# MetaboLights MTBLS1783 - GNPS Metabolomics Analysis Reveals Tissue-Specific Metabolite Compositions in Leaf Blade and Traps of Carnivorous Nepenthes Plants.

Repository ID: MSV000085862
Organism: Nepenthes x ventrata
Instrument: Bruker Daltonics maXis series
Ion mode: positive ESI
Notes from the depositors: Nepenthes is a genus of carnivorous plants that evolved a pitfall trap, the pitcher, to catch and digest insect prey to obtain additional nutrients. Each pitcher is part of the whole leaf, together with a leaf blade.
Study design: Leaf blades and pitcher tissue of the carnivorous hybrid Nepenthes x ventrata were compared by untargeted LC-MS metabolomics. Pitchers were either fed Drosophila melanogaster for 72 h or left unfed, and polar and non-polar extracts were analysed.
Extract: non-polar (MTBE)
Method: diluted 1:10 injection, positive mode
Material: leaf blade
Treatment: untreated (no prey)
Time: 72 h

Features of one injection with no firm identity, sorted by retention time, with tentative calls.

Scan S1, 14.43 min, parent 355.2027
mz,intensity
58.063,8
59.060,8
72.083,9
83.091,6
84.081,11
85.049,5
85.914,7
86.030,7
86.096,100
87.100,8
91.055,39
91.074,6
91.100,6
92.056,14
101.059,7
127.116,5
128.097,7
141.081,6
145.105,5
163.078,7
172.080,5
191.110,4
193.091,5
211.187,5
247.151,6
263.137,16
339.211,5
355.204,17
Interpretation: Tentative composition C21H27N2O3+. A better scan would help confirm this. Estimated probability 0.87.
Peak formulas, by exact mass: 59.060 C2H7N2+; 84.081 C5H10N+; 86.096 C5H12N+; 91.055 C7H7+; 91.074 C4H11O2+; 101.059 C5H9O2+; 263.137 C14H19N2O3+ (loss of C7H8); 355.204 C21H27N2O3+ precursor

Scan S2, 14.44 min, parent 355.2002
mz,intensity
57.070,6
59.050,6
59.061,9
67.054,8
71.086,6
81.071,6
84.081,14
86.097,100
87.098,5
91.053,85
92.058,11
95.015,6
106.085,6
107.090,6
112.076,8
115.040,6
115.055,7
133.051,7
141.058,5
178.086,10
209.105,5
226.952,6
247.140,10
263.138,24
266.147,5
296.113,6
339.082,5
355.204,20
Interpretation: Tentative composition C21H27N2O3+. A better scan would help confirm this. Estimated probability 0.88.
Peak formulas, by exact mass: 57.070 C4H9+; 59.050 C3H7O+; 59.061 C2H7N2+; 67.054 C5H7+; 71.086 C5H11+; 81.071 C6H9+; 84.081 C5H10N+; 86.097 C5H12N+; 91.053 C7H7+; 106.085 C4H12NO2+; 112.076 C6H10NO+; 115.040 C5H7O3+; 115.055 C9H7+; 178.086 C10H12NO2+; 263.138 C14H19N2O3+ (loss of C7H8); 355.204 C21H27N2O3+ precursor

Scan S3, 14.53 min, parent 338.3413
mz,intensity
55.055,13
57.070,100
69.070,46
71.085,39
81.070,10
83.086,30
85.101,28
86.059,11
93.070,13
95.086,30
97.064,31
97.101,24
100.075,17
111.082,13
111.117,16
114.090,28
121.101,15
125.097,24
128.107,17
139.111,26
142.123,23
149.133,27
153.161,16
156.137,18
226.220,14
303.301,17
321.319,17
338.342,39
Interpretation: Ion C22H44NO+, likely [M+H]+ of C22H43NO; structure open. Estimated probability 0.87.
Peak formulas, by exact mass: 55.055 C4H7+; 57.070 C4H9+; 69.070 C5H9+; 71.085 C5H11+; 81.070 C6H9+; 83.086 C6H11+; 85.101 C6H13+; 86.059 C4H8NO+; 93.070 C7H9+; 95.086 C7H11+; 97.064 C6H9O+; 97.101 C7H13+; 100.075 C5H10NO+; 111.117 C8H15+; 121.101 C9H13+; 125.097 C8H13O+; 128.107 C7H14NO+; 139.111 C9H15O+; 142.123 C8H16NO+; 149.133 C11H17+; 338.342 C22H44NO+ precursor

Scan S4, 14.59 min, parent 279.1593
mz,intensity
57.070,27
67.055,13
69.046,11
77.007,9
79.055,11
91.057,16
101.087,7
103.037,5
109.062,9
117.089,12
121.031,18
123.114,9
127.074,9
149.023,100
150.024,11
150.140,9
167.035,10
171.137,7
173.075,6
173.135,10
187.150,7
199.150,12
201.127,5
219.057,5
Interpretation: Ion C16H23O4+, likely [M+H]+ of C16H22O4; structure open. Estimated probability 0.88.
Ranked candidates for C16H22O4 [M+H]+: Diisobutyl phthalate, CC(C)COC(=O)c1ccccc1C(=O)OCC(C)C, p=0.15; none of these, p=0.85
Peak formulas, by exact mass: 57.070 C4H9+; 67.055 C5H7+; 79.055 C6H7+; 149.023 C8H5O3+; 167.035 C8H7O4+; 171.137 C10H19O2+; 201.127 C14H17O+ (loss of C2H6O3)

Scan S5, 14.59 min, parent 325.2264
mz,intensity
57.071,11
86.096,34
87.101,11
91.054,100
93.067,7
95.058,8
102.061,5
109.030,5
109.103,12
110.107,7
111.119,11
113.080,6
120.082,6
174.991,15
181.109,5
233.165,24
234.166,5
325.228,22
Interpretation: Ion formula C21H29N2O+; adduct and structure open. A better scan would help confirm this. Estimated probability 0.91.
Peak formulas, by exact mass: 86.096 C5H12N+; 91.054 C7H7+; 233.165 C14H21N2O+ (loss of C7H8); 325.228 C21H29N2O+ precursor

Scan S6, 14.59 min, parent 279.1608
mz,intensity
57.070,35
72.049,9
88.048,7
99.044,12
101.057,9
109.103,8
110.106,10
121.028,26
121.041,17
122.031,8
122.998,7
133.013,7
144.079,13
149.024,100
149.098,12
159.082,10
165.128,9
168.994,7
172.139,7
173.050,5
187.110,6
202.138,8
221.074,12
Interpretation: Low-mass fragments fit 57.070 C4H9+. Candidate ion formulas, none certain: C13H27O4S+ (score 0.14, explains 42%). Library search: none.

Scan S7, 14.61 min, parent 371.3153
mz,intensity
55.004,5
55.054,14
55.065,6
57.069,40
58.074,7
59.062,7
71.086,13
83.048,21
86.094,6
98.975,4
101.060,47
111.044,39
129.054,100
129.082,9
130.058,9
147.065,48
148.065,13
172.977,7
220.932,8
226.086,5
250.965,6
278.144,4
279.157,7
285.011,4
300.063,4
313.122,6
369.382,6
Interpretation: [M+H]+ of C22H42O4, probably Di(2-ethylhexyl) adipate, CCCCC(CC)COC(=O)CCCCC(=O)OCC(CC)CCCC. Estimated probability 0.86.
Ranked candidates for C22H42O4 [M+H]+: Di(2-ethylhexyl) adipate, CCCCC(CC)COC(=O)CCCCC(=O)OCC(CC)CCCC, p=0.86; none of these, p=0.14
Peak formulas, by exact mass: 55.054 C4H7+; 57.069 C4H9+ (*CCCC); 71.086 C5H11+; 101.060 C5H9O2+; 111.044 C6H7O2+; 129.054 C6H9O3+; 147.065 C6H11O4+

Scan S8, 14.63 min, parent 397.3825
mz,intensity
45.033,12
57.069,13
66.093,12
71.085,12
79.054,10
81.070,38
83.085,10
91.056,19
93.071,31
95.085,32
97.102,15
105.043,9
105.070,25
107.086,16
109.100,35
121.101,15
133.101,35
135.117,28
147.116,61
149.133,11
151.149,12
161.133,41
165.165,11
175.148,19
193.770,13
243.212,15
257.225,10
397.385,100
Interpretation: Tentative composition C29H49+. Estimated probability 0.87.
Peak formulas, by exact mass: 57.069 C4H9+; 71.085 C5H11+; 79.054 C6H7+; 81.070 C6H9+; 83.085 C6H11+; 93.071 C7H9+; 95.085 C7H11+; 97.102 C7H13+; 105.070 C8H9+; 107.086 C8H11+; 109.100 C8H13+; 121.101 C9H13+; 133.101 C10H13+; 135.117 C10H15+; 147.116 C11H15+; 149.133 C11H17+; 161.133 C12H17+; 175.148 C13H19+; 243.212 C18H27+; 257.225 C19H29+; 397.385 C29H49+ precursor

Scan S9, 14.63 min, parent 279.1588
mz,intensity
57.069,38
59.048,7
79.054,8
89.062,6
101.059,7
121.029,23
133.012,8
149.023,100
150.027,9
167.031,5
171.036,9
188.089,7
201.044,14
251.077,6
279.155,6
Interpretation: Ion C16H23O4+, likely [M+H]+ of C16H22O4; structure open. Class: Benzene and substituted derivatives. Estimated probability 0.87.
Ranked candidates for C16H22O4 [M+H]+: Diisobutyl phthalate, CC(C)COC(=O)c1ccccc1C(=O)OCC(C)C, p=0.23; Dibutyl phthalate, CCCCOC(=O)c1ccccc1C(=O)OCCCC, p=0.11; O=C1CCC2(CC1)OOC1(O2)C2CC3CC(C2)CC1C3, p=0.03; none of these, p=0.63
Peak formulas, by exact mass: 57.069 C4H9+; 59.048 C3H7O+; 79.054 C6H7+; 101.059 C5H9O2+; 121.029 C7H5O2+; 149.023 C8H5O3+

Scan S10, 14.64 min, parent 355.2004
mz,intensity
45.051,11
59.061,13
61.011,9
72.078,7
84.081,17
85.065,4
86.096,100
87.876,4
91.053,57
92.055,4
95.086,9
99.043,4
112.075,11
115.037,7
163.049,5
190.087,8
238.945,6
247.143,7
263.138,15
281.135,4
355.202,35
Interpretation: Tentative composition C21H27N2O3+. A better scan would help confirm this. Estimated probability 0.88.
Peak formulas, by exact mass: 59.061 C2H7N2+; 84.081 C5H10N+; 86.096 C5H12N+; 91.053 C7H7+; 95.086 C7H11+; 99.043 C5H7O2+; 112.075 C6H10NO+; 163.049 C8H7N2O2+; 190.087 C11H12NO2+; 247.143 C14H19N2O2+; 263.138 C14H19N2O3+ (loss of C7H8); 355.202 C21H27N2O3+ precursor

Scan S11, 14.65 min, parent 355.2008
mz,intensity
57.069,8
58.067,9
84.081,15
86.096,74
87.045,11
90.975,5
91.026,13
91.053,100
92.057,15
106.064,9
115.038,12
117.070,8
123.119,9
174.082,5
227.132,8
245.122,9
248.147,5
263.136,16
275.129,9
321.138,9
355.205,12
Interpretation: Ion formula C21H27N2O3+; adduct and structure open. A better scan would help confirm this. Estimated probability 0.93.
Peak formulas, by exact mass: 57.069 C4H9+; 84.081 C5H10N+; 86.096 C5H12N+; 87.045 C4H7O2+; 91.053 C7H7+; 106.064 C7H8N+; 115.038 C5H7O3+; 117.070 C9H9+; 355.205 C21H27N2O3+ precursor

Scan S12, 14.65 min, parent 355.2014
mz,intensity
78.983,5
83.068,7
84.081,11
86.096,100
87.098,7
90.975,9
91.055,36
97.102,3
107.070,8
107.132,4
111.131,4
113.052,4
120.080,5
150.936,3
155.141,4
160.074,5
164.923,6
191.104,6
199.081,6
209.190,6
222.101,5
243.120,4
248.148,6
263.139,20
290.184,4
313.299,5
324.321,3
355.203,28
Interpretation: Tentative composition C21H27N2O3+. A better scan would help confirm this. Estimated probability 0.90.
Peak formulas, by exact mass: 84.081 C5H10N+; 86.096 C5H12N+; 91.055 C7H7+; 107.070 C4H11O3+; 120.080 C8H10N+; 263.139 C14H19N2O3+ (loss of C7H8); 355.203 C21H27N2O3+ precursor

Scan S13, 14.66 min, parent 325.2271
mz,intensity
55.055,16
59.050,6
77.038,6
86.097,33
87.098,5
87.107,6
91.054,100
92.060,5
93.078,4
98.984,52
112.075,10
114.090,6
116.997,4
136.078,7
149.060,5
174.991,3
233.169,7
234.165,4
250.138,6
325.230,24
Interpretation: [M]+ of C21H29N2O, probably Denatonium, CC[N+](CC)(CC(=O)Nc1c(C)cccc1C)Cc1ccccc1. Estimated probability 0.86.
Ranked candidates for C21H29N2O [M]+: Denatonium, CC[N+](CC)(CC(=O)Nc1c(C)cccc1C)Cc1ccccc1, p=0.86; none of these, p=0.14
Peak formulas, by exact mass: 55.055 C4H7+; 59.050 C3H7O+; 77.038 C6H5+ phenyl; 86.097 C5H12N+; 91.054 C7H7+ benzyl/tropylium; 112.075 C6H10NO+; 114.090 C6H12NO+; 325.230 C21H29N2O+ precursor

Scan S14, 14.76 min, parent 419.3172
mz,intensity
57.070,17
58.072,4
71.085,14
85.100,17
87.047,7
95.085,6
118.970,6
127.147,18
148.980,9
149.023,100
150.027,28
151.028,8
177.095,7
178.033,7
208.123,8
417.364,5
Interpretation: Ion C26H43O4+, likely [M+H]+ of C26H42O4; structure open. A better scan would help confirm this. Estimated probability 0.82.
Ranked candidates for C26H42O4 [M+H]+: Diisononyl phthalate, CC(C)CCCCCCOC(=O)c1ccccc1C(=O)OCCCCCCC(C)C, p=0.23; bis(4,6-dimethylheptyl) benzene-1,2-dicarboxylate, CC(C)CC(C)CCCOC(=O)c1ccccc1C(=O)OCCCC(C)CC(C)C, p=0.10; Bis(3,5,5-trimethylhexyl) phthalate, CC(CCOC(=O)c1ccccc1C(=O)OCCC(C)CC(C)(C)C)CC(C)(C)C, p=0.07; CC(C)CCCCCCOC(=O)c1ccccc1C(=O)OCCC(C)CC(C)(C)C, p=0.07; bis(2,6-dimethylheptyl) benzene-1,2-dicarboxylate, CC(C)CCCC(C)COC(=O)c1ccccc1C(=O)OCC(C)CCCC(C)C, p=0.06; none of these, p=0.47
Peak formulas, by exact mass: 57.070 C4H9+; 71.085 C5H11+; 85.100 C6H13+; 95.085 C7H11+; 149.023 C8H5O3+

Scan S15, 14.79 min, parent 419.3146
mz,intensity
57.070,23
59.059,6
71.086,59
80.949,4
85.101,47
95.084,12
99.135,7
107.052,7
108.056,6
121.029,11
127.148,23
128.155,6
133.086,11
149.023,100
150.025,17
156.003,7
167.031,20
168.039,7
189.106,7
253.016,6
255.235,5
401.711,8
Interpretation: Ion C26H43O4+, likely [M+H]+ of C26H42O4; structure open. Estimated probability 0.94.
Ranked candidates for C26H42O4 [M+H]+: Diisononyl phthalate, CC(C)CCCCCCOC(=O)c1ccccc1C(=O)OCCCCCCC(C)C, p=0.30; Bis(3,5,5-trimethylhexyl) phthalate, CC(CCOC(=O)c1ccccc1C(=O)OCCC(C)CC(C)(C)C)CC(C)(C)C, p=0.05; bis(2,4-dimethylheptyl) benzene-1,2-dicarboxylate, CCCC(C)CC(C)COC(=O)c1ccccc1C(=O)OCC(C)CC(C)CCC, p=0.03; none of these, p=0.62
Peak formulas, by exact mass: 57.070 C4H9+; 71.086 C5H11+; 85.101 C6H13+; 121.029 C7H5O2+; 127.148 C9H19+; 149.023 C8H5O3+
